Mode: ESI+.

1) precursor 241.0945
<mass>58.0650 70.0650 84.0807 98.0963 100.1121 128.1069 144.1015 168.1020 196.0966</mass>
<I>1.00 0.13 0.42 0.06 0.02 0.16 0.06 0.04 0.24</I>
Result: [M+K]+ of C9H18N2O3; best candidate, uncertain: N-Acetylisoputreanine, CC(=O)NCCCNCCCC(=O)O. Likely class: Carboxylic acids and derivatives. Another ion of the same compound would help confirm this. Estimated probability 0.62. The spectrum may be mixed. Eluted at 421 s. CE 50.
Peak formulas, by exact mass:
58.0650 C3H8N+ loss of C6H10KNO3
70.0650 C4H8N+ loss of C5H10KNO3
84.0807 C5H10N+ loss of C4H8KNO3
98.0963 C6H12N+ loss of C3H6KNO3
128.1069 C7H14NO+ loss of C2H4KNO2
144.1015 C7H14NO2+ loss of C2H4KNO

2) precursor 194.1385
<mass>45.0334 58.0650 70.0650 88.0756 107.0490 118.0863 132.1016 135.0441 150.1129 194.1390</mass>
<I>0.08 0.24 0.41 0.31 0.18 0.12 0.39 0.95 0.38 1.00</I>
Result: The ion is C8H20NO4+. Estimated probability 0.98. Eluted at 421 s. CE 50.
Peak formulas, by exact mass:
45.0334 C2H5O+ loss of C6H15NO3
58.0650 C3H8N+ loss of C5H12O4
70.0650 C4H8N+ loss of C4H12O4
88.0756 C4H10NO+ loss of C4H10O3
118.0863 C5H12NO2+ loss of C3H8O2
132.1016 C6H14NO2+ loss of C2H6O2
150.1129 C6H16NO3+ loss of C2H4O
194.1390 C8H20NO4+ precursor

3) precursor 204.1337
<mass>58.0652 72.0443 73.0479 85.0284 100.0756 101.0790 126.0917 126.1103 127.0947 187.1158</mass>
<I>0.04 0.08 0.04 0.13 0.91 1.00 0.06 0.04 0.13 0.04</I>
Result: Low-mass fragments fit 100.0756 C5H10NO+, 85.0284 C4H5O2+, 72.0443 C3H6NO+. No formula scored well. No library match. The spectrum may be mixed. Eluted at 421 s. CE 50.

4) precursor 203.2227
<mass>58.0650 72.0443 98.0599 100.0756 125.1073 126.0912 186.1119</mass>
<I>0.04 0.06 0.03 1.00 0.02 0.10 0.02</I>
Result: Ion formula probably C10H27N4+. The spectrum may be mixed. Eluted at 421 s. CE 50.

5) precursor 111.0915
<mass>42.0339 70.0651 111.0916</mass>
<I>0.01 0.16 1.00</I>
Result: The ion is C6H11N2+. A better scan would help confirm this. Estimated probability 0.97. Eluted at 422 s. CE 50.
Peak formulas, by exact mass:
42.0339 C2H4N+ loss of C4H7N
70.0651 C4H8N+ loss of C2H3N
111.0916 C6H11N2+ precursor

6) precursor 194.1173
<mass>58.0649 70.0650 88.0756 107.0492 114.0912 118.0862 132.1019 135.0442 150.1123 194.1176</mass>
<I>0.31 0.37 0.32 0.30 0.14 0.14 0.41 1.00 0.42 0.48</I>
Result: Neutral losses: C3H9N to 135.0442. Low-mass fragments fit 114.0912 C6H12NO+, 107.0492 C7H7O+, 88.0756 C4H10NO+, 70.0650 C4H8N+, 58.0649 C3H8N+. Possible markers: 70.0650 (proline immonium). No formula scored well. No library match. The spectrum may be mixed. Eluted at 422 s. CE 50.

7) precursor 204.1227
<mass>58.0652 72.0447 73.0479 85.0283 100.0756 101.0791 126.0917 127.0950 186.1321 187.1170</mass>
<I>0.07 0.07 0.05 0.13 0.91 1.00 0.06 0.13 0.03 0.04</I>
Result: The ion is C9H18NO4+. The spectrum may be mixed. Eluted at 422 s. CE 50.

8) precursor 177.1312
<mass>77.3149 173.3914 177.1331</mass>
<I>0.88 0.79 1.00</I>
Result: Ion formula probably C8H18NO3+. What was isolated is the M+1 isotope of that ion. Eluted at 422 s. CE 50.

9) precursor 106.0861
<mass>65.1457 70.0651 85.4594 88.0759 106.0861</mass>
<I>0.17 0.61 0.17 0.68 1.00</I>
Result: Likely Diethanolamine, OCCNCCO (C4H11NO2, [M+H]+). Likely class: Organonitrogen compounds. Estimated probability 0.87. Eluted at 423 s. CE 50.
Candidates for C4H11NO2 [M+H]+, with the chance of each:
Diethanolamine, OCCNCCO, p=0.87
none of these, p=0.13
Peak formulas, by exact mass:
70.0651 C4H8N+ loss of 2 H2O
88.0759 C4H10NO+ loss of H2O
106.0861 C4H12NO2+ precursor

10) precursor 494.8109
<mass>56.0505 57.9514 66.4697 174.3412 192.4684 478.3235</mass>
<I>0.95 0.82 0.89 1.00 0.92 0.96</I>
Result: Reads as inorganic or metal-containing ion. A better scan would help confirm this. Estimated probability 0.78. Eluted at 424 s. CE 50.

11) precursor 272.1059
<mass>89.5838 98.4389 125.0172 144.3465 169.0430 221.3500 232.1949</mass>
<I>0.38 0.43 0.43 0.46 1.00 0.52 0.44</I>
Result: Ion formula probably C11H18N3O3S+. Much of the strong signal is not assigned to this ion. Eluted at 425 s. CE 50.

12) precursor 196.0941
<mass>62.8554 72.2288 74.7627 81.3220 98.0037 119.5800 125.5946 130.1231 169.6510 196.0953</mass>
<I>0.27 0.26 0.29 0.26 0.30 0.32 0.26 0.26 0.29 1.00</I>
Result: The ion is C8H15NNaO3+. Another ion of the same compound would help confirm this. Much of the strong signal is not assigned to this ion. Eluted at 425 s. CE 50.

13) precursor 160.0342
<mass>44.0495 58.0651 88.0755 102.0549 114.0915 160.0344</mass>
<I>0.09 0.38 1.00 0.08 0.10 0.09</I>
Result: No formula scored well. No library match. The spectrum may be mixed. Eluted at 426 s. CE 50.

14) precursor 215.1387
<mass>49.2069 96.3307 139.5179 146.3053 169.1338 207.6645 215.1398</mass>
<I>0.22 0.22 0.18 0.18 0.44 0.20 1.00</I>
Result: The ion is C10H19N2O3+. A better scan would help confirm this. Eluted at 426 s. CE 50.

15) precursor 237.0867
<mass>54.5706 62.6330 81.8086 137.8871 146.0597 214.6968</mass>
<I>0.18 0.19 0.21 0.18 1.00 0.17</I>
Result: The ion is C11H13N2O4+. A better scan would help confirm this. Estimated probability 0.98. Eluted at 426 s. CE 50.
Candidates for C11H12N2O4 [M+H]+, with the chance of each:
Formylkynurenine, NC(CC(=O)c1ccccc1NC=O)C(=O)O, p=0.24
none of these, p=0.76
Peak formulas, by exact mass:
146.0597 C9H8NO+ loss of C2H5NO3

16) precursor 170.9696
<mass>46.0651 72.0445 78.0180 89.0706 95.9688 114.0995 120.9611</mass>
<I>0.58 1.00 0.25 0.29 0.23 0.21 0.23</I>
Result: No formula scored well. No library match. The spectrum may be mixed. Eluted at 427 s. CE 50.

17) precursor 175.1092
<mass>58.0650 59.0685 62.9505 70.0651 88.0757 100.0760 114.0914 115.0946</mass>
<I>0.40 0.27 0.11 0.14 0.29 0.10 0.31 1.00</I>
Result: Low-mass fragments fit 114.0914 C6H12NO+, 100.0760 C5H10NO+, 88.0757 C4H10NO+, 70.0651 C4H8N+, 58.0650 C3H8N+. No formula scored well. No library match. The spectrum may be mixed. Eluted at 428 s. CE 50.

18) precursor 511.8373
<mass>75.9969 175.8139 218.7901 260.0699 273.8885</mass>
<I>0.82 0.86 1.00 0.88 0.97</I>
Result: Reads as inorganic or metal-containing ion. Estimated probability 0.65. Eluted at 429 s. CE 50.

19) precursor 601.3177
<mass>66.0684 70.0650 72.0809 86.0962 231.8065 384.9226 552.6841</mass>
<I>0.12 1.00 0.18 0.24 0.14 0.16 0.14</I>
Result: Likely formula C26H44N6O10 ([M+H]+, ion C26H45N6O10+). A better scan would help confirm this. Estimated probability 0.92. Eluted at 430 s. CE 50.
Peak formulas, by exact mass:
70.0650 C4H8N+
72.0809 C4H10N+
86.0962 C5H12N+

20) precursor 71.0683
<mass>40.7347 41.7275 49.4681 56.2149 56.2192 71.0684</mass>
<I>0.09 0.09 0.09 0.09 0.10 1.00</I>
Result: Ion formula probably C4H8N+. What was isolated is the M+1 isotope of that ion. Eluted at 431 s. CE 50.

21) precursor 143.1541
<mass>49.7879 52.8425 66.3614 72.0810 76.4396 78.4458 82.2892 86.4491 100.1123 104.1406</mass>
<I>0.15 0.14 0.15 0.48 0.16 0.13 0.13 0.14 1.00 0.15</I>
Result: Likely formula C8H18N2 ([M+H]+, ion C8H19N2+). Estimated probability 0.91. Eluted at 433 s. CE 50.
Peak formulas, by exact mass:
72.0810 C4H10N+ loss of C4H9N
100.1123 C6H14N+ loss of C2H5N

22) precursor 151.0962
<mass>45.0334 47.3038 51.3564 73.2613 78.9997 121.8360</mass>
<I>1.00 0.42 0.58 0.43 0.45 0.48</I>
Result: Likely formula C6H14O4 ([M+H]+, ion C6H15O4+). Much of the strong signal is not assigned to this ion. Eluted at 434 s. CE 50.

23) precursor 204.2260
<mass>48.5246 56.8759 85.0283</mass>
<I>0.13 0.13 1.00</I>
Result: Ion formula probably C10H27N4+. What was isolated is the M+1 isotope of that ion. The spectrum may be mixed. Eluted at 434 s. CE 50.

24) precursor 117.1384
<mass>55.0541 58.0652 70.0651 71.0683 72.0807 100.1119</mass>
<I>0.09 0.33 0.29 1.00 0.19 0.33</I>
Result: Likely formula C6H16N2 ([M+H]+, ion C6H17N2+). Much of the strong signal is not assigned to this ion. The spectrum may be mixed. Eluted at 435 s. CE 50.

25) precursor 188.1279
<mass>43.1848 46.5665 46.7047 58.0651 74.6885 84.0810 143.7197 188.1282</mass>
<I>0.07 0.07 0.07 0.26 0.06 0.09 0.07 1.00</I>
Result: Likely formula C9H17NO3 ([M+H]+, ion C9H18NO3+). Estimated probability 0.73. Eluted at 437 s. CE 50.
Peak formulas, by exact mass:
58.0651 C3H8N+ loss of C6H10O3
84.0810 C5H10N+ loss of C4H8O3
188.1282 C9H18NO3+ precursor

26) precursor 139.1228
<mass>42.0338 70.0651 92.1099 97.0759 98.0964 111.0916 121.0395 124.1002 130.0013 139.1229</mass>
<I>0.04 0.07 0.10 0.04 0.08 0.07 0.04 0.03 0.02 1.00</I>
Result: The ion is C8H15N2+. Estimated probability 1.00. Eluted at 437 s. CE 50.
Peak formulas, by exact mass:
42.0338 C2H4N+ loss of C6H11N
70.0651 C4H8N+ loss of C4H7N
97.0759 C5H9N2+ loss of C3H6
98.0964 C6H12N+ loss of C2H3N
111.0916 C6H11N2+ loss of C2H4
139.1229 C8H15N2+ precursor

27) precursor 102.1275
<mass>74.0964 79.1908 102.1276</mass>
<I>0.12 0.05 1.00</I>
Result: Likely Triethylamine, CCN(CC)CC (C6H15N, [M+H]+). Likely class: Organonitrogen compounds. A better scan would help confirm this. Estimated probability 0.72. Eluted at 437 s. CE 50.
Candidates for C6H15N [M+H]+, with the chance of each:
Triethylamine, CCN(CC)CC, p=0.72
none of these, p=0.28
Peak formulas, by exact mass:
74.0964 C4H12N+ loss of C2H4
102.1276 C6H16N+ precursor

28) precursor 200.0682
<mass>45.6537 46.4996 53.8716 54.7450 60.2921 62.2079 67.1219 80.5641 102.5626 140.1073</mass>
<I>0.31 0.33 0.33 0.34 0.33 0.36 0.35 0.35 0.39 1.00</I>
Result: The ion is C7H15KNO3+. Another ion of the same compound would help confirm this. The spectrum may be mixed. Eluted at 437 s. CE 50.

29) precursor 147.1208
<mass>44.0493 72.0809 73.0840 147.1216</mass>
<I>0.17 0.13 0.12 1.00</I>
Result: The ion is C7H16NO2+. Likely class: Carboxylic acids and derivatives. What was isolated is the M+1 isotope of that ion. Estimated probability 0.94. The spectrum may be mixed. Eluted at 438 s. CE 50.

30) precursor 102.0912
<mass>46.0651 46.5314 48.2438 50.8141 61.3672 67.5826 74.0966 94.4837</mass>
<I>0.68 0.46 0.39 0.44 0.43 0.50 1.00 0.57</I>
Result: The ion is C5H12NO+. Possibly formed in the source. The spectrum may be mixed. Eluted at 438 s. CE 50.

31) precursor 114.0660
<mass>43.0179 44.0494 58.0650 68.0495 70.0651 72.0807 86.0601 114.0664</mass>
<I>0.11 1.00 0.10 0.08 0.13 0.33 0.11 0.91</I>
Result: Likely Creatinine, CN1CC(=O)NC1=N (C4H7N3O, [M+H]+). Likely class: Carboxylic acids and derivatives. Estimated probability 0.87. Eluted at 439 s. CE 50.
Candidates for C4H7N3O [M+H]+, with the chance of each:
Creatinine, CN1CC(=O)NC1=N, p=0.87
none of these, p=0.13
Peak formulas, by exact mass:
43.0179 C2H3O+ loss of C2H5N3
44.0494 C2H6N+ loss of C2H2N2O
58.0650 C3H8N+ loss of CN2O
114.0664 C4H8N3O+ precursor

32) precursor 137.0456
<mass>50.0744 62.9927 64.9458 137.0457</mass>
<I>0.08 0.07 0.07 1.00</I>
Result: Ion formula probably C5H5N4O+. Eluted at 439 s. CE 50.

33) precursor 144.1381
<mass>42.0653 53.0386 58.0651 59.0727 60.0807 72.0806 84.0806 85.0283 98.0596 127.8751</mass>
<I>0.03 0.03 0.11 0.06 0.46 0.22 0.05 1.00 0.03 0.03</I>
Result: The ion is C8H18NO+. The spectrum may be mixed. Eluted at 439 s. CE 50.

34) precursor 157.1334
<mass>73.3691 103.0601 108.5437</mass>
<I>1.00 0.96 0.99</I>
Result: The ion is C8H17N2O+. A better scan would help confirm this. The spectrum may be mixed. Eluted at 439 s. CE 50.

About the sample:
Source: Homo sapiens (uninfected)
Acquired on: Thermo Orbitrap Exploris 240
Sample: material: red blood cells; time: 12 h; treatment: vehicle (DMSO); health: uninfected; chromatography: HILIC; Atlantis Premier BEH Z-HILIC (100 x 2.1mm, 1.7um)
Study: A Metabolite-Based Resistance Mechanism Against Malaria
